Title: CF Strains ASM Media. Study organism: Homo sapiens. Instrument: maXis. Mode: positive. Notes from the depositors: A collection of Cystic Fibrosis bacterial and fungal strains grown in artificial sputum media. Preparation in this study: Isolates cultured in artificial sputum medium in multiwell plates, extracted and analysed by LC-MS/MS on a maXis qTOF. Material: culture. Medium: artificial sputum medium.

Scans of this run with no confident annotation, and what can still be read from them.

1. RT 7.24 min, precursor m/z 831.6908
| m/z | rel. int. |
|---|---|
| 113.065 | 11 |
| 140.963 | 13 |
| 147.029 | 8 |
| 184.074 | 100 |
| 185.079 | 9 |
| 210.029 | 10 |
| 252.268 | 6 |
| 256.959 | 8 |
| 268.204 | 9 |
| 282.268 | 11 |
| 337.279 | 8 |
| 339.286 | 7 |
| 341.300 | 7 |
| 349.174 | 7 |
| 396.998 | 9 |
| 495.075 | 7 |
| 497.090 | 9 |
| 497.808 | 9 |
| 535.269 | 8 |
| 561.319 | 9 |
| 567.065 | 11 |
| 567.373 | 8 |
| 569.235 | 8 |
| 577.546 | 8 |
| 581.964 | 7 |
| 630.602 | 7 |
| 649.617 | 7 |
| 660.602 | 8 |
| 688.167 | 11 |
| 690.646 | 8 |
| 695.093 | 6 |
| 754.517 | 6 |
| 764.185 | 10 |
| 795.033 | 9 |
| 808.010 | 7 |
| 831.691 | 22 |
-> Best ion formula, uncertain: C47H96N2O7P+. A better scan would help confirm this.
Peaks:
- 184.074: C5H15NO4P+
- 252.268: C17H34N+
- 831.691: precursor

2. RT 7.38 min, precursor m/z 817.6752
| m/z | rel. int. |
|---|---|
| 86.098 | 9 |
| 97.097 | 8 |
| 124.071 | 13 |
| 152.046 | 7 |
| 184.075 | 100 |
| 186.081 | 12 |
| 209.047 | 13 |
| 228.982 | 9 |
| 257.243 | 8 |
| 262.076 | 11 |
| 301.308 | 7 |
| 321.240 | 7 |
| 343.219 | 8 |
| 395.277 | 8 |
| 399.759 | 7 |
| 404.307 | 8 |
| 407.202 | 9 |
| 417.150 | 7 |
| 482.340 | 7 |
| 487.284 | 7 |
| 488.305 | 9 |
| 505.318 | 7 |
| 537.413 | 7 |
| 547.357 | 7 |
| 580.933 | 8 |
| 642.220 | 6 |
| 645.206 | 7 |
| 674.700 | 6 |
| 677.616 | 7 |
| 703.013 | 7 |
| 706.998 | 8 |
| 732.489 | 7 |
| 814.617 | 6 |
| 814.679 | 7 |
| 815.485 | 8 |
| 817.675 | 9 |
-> Best ion formula, uncertain: C46H94N2O7P+. A better scan would help confirm this.
Peaks:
- 152.046: C4H11NO3P+
- 184.075: C12H10NO+
- 817.675: precursor

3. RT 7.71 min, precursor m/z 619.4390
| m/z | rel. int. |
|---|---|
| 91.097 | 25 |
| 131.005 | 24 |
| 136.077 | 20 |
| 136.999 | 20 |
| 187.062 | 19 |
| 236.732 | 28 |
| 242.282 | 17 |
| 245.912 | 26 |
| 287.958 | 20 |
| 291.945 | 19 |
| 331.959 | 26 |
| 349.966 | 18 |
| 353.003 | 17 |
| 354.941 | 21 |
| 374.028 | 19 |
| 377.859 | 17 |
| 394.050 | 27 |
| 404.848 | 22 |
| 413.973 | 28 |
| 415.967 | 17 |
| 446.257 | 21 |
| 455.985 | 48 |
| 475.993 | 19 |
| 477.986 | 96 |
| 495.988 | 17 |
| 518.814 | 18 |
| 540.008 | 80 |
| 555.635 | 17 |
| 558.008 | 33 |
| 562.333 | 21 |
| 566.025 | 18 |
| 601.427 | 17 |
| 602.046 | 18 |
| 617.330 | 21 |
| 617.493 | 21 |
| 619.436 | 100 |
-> Neutral losses: H2O to 601.427. Low-mass fragments fit 136.077 C8H10NO+. Often a marker: 136.077 (tyrosine immonium); isomers are possible.

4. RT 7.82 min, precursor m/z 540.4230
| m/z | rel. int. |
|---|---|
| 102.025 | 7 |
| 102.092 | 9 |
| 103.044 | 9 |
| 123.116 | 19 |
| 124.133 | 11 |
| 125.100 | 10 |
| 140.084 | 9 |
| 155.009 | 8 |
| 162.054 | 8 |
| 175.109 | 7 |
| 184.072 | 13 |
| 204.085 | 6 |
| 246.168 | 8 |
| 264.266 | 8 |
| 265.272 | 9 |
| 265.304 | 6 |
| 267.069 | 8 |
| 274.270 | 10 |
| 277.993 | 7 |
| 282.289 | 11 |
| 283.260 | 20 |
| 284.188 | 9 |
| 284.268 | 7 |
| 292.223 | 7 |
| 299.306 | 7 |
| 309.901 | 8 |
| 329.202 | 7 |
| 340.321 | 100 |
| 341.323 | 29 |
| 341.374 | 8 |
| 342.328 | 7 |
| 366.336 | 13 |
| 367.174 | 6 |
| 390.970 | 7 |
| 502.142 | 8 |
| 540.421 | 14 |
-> Best ion formula, uncertain: C31H58NO6+. A better scan would help confirm this.
Peaks:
- 102.092: C5H12NO+
- 123.116: C9H15+
- 162.054: C9H8NO2+
- 284.188: C15H26NO4+
- 340.321: C21H42NO2+
- 366.336: C23H44NO2+
- 540.421: precursor

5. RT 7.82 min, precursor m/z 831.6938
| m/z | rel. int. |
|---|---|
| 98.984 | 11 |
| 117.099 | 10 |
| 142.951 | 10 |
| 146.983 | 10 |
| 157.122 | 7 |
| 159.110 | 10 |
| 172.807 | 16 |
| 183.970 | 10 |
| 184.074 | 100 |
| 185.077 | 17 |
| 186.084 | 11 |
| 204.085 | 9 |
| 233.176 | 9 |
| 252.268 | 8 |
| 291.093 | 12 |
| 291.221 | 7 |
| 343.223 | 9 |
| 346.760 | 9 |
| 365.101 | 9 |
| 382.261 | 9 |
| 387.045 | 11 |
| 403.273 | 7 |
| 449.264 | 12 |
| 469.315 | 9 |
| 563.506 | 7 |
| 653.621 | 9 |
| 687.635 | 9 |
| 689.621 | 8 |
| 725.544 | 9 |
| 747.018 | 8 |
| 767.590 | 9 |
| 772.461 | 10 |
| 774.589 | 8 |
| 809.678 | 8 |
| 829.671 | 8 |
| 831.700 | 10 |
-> A weak lead: SM 42:1;O3, C47H95N2O7P, [M+H]+.

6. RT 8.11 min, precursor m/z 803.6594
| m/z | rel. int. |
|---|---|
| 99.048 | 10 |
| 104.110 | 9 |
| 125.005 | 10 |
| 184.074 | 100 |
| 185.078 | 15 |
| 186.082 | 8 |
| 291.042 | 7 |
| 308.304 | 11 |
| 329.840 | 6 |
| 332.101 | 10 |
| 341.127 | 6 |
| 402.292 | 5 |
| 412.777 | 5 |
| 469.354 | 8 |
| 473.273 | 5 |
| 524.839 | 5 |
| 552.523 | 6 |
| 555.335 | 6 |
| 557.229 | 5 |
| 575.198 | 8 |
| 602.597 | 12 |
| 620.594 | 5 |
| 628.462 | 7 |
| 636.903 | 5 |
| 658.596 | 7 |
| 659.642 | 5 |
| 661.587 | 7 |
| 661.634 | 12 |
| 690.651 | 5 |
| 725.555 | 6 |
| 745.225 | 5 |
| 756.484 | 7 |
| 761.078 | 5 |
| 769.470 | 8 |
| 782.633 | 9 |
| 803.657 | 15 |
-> Best ion formula, uncertain: C45H92N2O7P+.
Peaks:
- 184.074: C5H15NO4P+
- 661.587: C39H82O5P+
- 661.634: C39H86N2O3P+
- 690.651: C41H89NO4P+
- 803.657: precursor

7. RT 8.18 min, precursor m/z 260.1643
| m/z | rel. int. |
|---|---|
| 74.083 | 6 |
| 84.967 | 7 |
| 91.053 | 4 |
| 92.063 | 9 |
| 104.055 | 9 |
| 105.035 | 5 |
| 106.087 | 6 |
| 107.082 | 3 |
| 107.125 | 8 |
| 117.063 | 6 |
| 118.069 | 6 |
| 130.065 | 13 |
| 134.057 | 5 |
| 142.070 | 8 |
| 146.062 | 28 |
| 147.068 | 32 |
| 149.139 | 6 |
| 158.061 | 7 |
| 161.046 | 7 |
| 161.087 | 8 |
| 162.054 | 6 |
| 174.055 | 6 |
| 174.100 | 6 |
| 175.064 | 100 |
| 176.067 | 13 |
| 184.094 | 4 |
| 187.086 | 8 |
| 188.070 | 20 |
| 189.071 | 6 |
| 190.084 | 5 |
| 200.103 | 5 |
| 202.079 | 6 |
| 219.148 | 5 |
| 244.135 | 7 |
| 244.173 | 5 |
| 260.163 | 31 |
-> Ion formula C16H22NO2+; adduct and structure open. A better scan would help confirm this.

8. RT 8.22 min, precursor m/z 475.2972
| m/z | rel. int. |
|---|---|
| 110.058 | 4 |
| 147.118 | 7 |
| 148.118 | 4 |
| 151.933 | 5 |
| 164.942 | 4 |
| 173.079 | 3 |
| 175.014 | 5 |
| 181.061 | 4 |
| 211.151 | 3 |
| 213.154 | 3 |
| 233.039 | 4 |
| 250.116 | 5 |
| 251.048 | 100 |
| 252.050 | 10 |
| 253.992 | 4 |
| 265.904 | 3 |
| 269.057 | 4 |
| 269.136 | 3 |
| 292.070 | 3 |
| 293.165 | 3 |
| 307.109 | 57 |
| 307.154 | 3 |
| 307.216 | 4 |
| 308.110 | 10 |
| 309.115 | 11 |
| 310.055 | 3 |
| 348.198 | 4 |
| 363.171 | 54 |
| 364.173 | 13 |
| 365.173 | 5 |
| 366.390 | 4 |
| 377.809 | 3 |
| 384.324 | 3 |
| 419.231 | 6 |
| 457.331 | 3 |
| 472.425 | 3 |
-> Ion formula C28H44O4P+; adduct and structure open.
